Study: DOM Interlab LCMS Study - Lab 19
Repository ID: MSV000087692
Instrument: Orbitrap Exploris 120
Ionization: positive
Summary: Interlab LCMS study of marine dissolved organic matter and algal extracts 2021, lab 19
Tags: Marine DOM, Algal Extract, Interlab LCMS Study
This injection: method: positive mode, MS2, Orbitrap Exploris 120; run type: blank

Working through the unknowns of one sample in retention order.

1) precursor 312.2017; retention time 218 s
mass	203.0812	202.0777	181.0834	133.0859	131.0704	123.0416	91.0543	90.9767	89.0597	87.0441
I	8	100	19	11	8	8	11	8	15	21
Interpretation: Best ion formula, uncertain: C13H30NO7+. The call may need more than this one scan. Some main peaks are unassigned, so the spectrum may be mixed.

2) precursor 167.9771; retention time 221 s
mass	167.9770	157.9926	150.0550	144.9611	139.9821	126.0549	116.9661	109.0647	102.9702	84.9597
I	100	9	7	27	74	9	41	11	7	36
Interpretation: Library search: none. No formula scored well. Neutral losses: CO to 139.9821.

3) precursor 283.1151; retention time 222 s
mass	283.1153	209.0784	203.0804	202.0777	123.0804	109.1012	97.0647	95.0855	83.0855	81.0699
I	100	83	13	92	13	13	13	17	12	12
label	precursor	C9H14NaO4+ (C3H6O2 lost)	-	-	-	C8H13+ (C4H7NaO6 lost)	C6H9O+ (C6H11NaO5 lost)	C7H11+ (C5H9NaO6 lost)	C6H11+	C6H9+
Interpretation: Best ion formula, uncertain: C12H20NaO6+. Confidence 0.65.

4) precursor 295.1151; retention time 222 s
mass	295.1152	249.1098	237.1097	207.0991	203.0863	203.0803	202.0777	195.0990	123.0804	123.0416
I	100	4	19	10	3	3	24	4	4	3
label	precursor	C12H18NaO4+ (CH2O2 lost)	C11H18NaO4+ (C2H2O2 lost)	C10H16NaO3+ (C3H4O3 lost)	-	-	-	C9H16NaO3+ (C4H4O3 lost)	-	C5H8NaO2+ (C8H12O4 lost)
Interpretation: Best ion formula, uncertain: C13H20NaO6+. Confidence 0.63.

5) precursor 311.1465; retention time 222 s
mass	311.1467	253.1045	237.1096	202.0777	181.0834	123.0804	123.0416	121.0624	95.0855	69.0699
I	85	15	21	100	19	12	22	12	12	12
label	precursor	C11H18NaO5+ (C3H6O lost)	C11H18NaO4+ (C3H6O2 lost)	-	C8H14NaO3+ (C6H10O3 lost)	-	C5H8NaO2+ (C9H16O4 lost)	C6H10NaO+ (C8H14O5 lost)	C7H11+	C5H9+
Interpretation: Best ion formula, uncertain: C14H24NaO6+. Confidence 0.65.

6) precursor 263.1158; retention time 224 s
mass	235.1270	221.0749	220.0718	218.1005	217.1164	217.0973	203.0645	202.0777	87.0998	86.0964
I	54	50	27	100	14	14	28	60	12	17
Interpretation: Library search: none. No formula scored well. By mass alone: 86.0964 C5H12N+. Often a marker: 86.0964 (leucine or isoleucine immonium); isomers are possible.

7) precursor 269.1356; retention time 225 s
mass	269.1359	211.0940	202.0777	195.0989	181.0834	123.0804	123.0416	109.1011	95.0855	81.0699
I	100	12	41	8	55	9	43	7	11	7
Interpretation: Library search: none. No formula scored well. By mass alone: 109.1011 C8H13+, 95.0855 C7H11+, 81.0699 C6H9+.

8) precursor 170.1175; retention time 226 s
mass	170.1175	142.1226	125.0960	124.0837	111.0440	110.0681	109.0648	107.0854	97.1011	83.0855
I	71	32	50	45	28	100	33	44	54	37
label	precursor	C8H16NO+ (CO lost)	-	-	C6H7O2+ (C3H9N lost)	-	C7H9O+ (C2H7NO lost)	C8H11+ (CH5NO2 lost)	C7H13+ (C2H3NO2 lost)	C6H11+ (C3H5NO2 lost)
Interpretation: The ion is C9H16NO2+. Confidence 1.00.

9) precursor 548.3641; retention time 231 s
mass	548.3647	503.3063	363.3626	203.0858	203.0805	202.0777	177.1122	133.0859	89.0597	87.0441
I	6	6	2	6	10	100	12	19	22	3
label	precursor	C22H47O12+ (C2H7N lost)	-	C16H11+	-	-	C8H17O4+	C6H13O3+	C4H9O2+	-
Interpretation: Best ion formula, uncertain: C24H54NO12+. The call may need more than this one scan. Confidence 0.80.

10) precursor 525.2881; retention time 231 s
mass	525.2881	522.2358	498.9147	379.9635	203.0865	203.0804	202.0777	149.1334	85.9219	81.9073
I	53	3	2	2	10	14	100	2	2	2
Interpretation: [M+Na]+ of C22H46O12, probably undecaethylene glycol, OCCOCCOCCOCCOCCOCCOCCOCCOCCOCCOCCO. Another ion of the same compound would help confirm this. Confidence 0.76.

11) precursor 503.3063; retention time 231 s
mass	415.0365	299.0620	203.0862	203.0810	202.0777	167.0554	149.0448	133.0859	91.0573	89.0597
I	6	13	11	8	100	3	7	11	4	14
label	-	-	C16H11+	-	-	-	C5H9O5+	C6H13O3+ (*CCOCCOCCO)	-	C4H9O2+ (*CCOCCO)
Interpretation: [M+H]+ of C22H46O12, probably undecaethylene glycol, OCCOCCOCCOCCOCCOCCOCCOCCOCCOCCOCCO. Confidence 0.81.
Candidates for C22H46O12 [M+H]+, with the chance of each: undecaethylene glycol, OCCOCCOCCOCCOCCOCCOCCOCCOCCOCCOCCO 0.81 | other 0.19

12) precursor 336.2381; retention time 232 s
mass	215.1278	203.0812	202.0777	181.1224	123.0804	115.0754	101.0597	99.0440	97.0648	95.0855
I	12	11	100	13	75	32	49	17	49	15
label	-	-	-	C11H17O2+ (C5H17NO4 lost)	-	C6H11O2+	C5H9O2+	C5H7O2+	C6H9O+	C7H11+
Interpretation: Best ion formula, uncertain: C16H34NO6+. The call may need more than this one scan. Confidence 0.73.

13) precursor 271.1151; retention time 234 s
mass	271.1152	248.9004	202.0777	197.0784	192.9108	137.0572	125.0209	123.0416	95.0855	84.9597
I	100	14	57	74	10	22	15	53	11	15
label	precursor	-	-	C8H14NaO4+ (C3H6O2 lost)	-	C6H10NaO2+ (C5H10O4 lost)	C4H6NaO3+ (C7H14O3 lost)	C5H8NaO2+ (C6H12O4 lost)	C7H11+ (C4H9NaO6 lost)	-
Interpretation: Likely formula C11H20O6 ([M+Na]+, ion C11H20NaO6+). Confidence 0.86.

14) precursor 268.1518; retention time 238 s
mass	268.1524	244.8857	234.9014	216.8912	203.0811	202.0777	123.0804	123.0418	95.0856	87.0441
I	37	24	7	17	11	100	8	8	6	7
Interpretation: The ion is C12H23NNaO4+. Another ion of the same compound would help confirm this. Some main peaks are unassigned, so the spectrum may be mixed.

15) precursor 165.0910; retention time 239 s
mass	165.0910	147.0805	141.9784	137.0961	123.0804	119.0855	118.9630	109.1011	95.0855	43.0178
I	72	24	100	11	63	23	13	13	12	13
label	precursor	C10H11O+ (H2O lost)	-	-	-	C9H11+ (CH2O2 lost)	-	C8H13+ (C2O2 lost)	C7H11+ (C3H2O2 lost)	C2H3O+ (C8H10O lost)
Interpretation: The ion is C10H13O2+. Confidence 1.00.
